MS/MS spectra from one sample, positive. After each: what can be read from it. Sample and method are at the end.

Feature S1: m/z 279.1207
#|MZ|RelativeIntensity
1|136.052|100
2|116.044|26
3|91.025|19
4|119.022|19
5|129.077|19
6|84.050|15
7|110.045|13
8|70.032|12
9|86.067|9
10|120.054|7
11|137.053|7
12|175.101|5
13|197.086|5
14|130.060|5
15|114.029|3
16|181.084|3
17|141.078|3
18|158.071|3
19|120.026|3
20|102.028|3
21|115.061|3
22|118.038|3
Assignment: Unassigned. Eluted at 0.8 min.

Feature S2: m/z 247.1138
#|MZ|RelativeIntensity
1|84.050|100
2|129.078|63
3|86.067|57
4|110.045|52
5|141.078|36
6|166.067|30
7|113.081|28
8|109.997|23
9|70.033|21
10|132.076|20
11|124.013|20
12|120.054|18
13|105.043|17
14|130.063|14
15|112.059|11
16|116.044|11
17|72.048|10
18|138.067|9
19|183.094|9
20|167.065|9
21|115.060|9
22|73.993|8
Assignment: No annotation. Eluted at 0.8 min.

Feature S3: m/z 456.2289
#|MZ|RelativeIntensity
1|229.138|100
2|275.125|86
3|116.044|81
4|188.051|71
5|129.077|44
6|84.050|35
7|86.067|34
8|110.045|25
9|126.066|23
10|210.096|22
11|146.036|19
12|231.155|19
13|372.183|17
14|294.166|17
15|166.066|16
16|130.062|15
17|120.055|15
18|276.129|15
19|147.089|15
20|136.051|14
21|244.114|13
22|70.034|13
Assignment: Low-mass fragments fit 166.066 C12H8N+, 126.066 C5H8N3O+, 120.055 C6H6N3+. Eluted at 0.9 min.

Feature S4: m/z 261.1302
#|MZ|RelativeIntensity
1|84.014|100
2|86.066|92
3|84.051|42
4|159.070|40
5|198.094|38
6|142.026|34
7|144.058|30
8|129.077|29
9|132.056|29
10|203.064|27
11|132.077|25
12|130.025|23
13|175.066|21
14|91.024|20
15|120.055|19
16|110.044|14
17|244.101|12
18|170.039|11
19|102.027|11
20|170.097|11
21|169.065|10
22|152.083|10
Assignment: Low-mass fragments fit 120.055 C6H6N3+. Eluted at 1.0 min.

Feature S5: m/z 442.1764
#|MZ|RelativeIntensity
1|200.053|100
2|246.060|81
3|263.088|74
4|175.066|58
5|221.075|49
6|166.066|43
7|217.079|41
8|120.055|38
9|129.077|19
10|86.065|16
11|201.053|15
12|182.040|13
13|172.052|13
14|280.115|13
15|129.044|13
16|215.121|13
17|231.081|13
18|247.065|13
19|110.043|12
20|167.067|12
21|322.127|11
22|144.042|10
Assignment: Low-mass fragments fit 129.044 C8H5N2+, 120.055 C6H6N3+. Eluted at 1.6 min.

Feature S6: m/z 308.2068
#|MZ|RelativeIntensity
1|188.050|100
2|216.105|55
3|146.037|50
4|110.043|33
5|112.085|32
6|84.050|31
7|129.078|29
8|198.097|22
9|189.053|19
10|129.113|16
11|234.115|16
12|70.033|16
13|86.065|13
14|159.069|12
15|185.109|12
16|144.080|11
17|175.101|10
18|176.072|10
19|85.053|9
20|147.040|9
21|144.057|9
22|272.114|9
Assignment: Low-mass fragments fit 129.113 C5H13N4+. Eluted at 1.9 min.

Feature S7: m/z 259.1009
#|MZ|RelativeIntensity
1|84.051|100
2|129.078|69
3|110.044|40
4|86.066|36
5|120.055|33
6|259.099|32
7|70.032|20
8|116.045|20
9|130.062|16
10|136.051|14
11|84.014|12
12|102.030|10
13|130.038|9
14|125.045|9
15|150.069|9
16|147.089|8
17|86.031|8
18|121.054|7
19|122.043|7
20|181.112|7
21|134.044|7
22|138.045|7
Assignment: Low-mass fragments fit 120.055 C6H6N3+. Eluted at 2.2 min.

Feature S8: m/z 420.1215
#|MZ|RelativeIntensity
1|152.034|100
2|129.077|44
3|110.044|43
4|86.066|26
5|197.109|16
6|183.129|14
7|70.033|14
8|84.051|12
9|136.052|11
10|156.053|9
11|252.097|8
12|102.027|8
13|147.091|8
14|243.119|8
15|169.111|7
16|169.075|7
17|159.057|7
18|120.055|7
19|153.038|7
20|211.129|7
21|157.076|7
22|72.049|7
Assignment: Low-mass fragments fit 157.076 C10H9N2+, 147.091 C9H11N2+, 120.055 C6H6N3+. Eluted at 2.3 min.

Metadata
Mass spectrometer: impact HD
Study design: Amycolatopsis sp. AA4 was grown on ISP2 agar and extracted to profile its metabolites by LC-MS/MS. Culture extracts are run alongside uninoculated medium controls, analysis blanks and pooled QC samples.
Run details: method: C18 reversed phase, positive ESI, Q-TOF (impact HD); extract: 50% methanol in water; run type: medium control; medium: ISP2 agar
Title: Amycolatopsis sp AA4 - small dataset
